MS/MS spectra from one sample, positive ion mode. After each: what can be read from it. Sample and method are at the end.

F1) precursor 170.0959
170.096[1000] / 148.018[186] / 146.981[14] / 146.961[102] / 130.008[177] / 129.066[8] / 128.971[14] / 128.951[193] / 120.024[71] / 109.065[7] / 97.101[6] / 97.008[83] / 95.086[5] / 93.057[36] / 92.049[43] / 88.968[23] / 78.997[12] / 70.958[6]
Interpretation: Best ion formula, uncertain: C12H12N+. Retention time: 253 s.

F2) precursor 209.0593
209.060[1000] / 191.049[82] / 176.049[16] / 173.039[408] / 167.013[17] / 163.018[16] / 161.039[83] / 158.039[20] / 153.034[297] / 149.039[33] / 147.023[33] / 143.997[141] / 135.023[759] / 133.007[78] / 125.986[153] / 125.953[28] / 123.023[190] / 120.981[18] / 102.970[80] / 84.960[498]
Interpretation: Losses from the precursor: H2O to 191.049, 2 H2O to 173.039. Retention time: 254 s.

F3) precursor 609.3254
591.317[105] C33H43N4O6+ / 484.242[104] C26H34N3O6+ / 466.233[1000] C26H32N3O5+ / 465.219[43] C30H29N2O3+ / 359.158[48] / 305.149[21] / 303.170[224] C17H23N2O3+ / 302.158[72] / 301.155[215] C17H21N2O3+ / 258.168[116] / 257.165[90] C16H21N2O+ / 180.101[58] C10H14NO2+ / 134.097[23]
Interpretation: Best ion formula, uncertain: C33H45N4O7+. Class: Tetrapyrroles and derivatives. Confidence 0.80. Retention time: 255 s.
Possible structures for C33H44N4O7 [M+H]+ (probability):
CC=C1C(=O)NC(Cc2[nH]c(Cc3[nH]c(=CC4NC(=O)C(C)C4CC)c(=CO)c3CCC(=O)O)c(CCC(=O)O)c2C)C1C 23%
C=CC1=C(C)C(Cc2[nH]c(Cc3[nH]c(CC4NC(=O)C(C)C4CCO)c(C)c3CCC(=O)O)c(CCC(=O)O)c2C)NC1=O 18%
CCC1=C(C)C(Cc2[nH]c(Cc3[nH]c(C=C4NC(=O)C(C)C4CC)c(C)c3CCC(=O)O)c(CCC(=O)O)c2CO)NC1=O 4%
COC(=O)C1CN(C(C)CO)C(=O)Cc2cc(NC(=O)Cc3ccccc3)ccc2OC1CN(C)C(=O)NC1CCCCC1 (in silico) 4%
other 51%

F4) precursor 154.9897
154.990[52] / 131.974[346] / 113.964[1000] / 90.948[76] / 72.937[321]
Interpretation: Likely inorganic or metal-containing ion. Confidence 0.80. Retention time: 255 s.

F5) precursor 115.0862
115.087[1000] C5H11N2O+ (precursor) / 87.092[146] C4H11N2+ / 58.065[217] C3H8N+ / 56.050[32] C3H6N+
Interpretation: [M+H]+ of C5H10N2O; best candidate, uncertain: 1,3-Dimethyl-2-imidazolidinone, CN1CCN(C)C1=O. Confidence 0.68. Retention time: 256 s.
Possible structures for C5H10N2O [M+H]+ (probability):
1,3-Dimethyl-2-imidazolidinone, CN1CCN(C)C1=O 68%
1-methylpiperazin-2-one, CN1CCNCC1=O 7%
other 25%

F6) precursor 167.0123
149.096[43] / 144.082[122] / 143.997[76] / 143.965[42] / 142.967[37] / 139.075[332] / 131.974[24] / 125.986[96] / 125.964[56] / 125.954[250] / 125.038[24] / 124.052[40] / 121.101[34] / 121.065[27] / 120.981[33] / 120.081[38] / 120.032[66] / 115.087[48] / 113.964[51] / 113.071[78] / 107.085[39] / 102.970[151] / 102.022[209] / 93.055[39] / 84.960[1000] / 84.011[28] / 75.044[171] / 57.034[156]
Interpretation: Likely calcium adduct ion: CaC5H7N2O2+. Confidence 0.60. Retention time: 257 s.

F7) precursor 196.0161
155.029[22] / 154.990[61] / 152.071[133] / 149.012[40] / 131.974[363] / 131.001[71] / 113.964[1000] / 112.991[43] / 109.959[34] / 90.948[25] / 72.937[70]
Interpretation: Likely iron adduct ion: FeC6H10N3O+. Confidence 0.86. Retention time: 258 s.

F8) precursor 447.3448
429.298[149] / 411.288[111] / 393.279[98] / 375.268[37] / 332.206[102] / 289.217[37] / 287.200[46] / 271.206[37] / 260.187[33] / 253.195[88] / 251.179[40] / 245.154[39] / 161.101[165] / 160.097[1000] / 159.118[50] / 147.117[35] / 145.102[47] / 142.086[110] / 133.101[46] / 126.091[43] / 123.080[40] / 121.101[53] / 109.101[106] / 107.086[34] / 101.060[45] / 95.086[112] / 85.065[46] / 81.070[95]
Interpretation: Best ion formula, uncertain: C28H47O4+. Some main peaks are unassigned, so the spectrum may be mixed. Retention time: 258 s.

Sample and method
Sample origin: Ceratotherium simum
Mass spectrometer: Q Exactive
Extract: 50% methanol
Method: LC-MS/MS, Q Exactive, DDA
Material: feces
Project: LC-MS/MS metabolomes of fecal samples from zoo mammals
Keywords: Feces
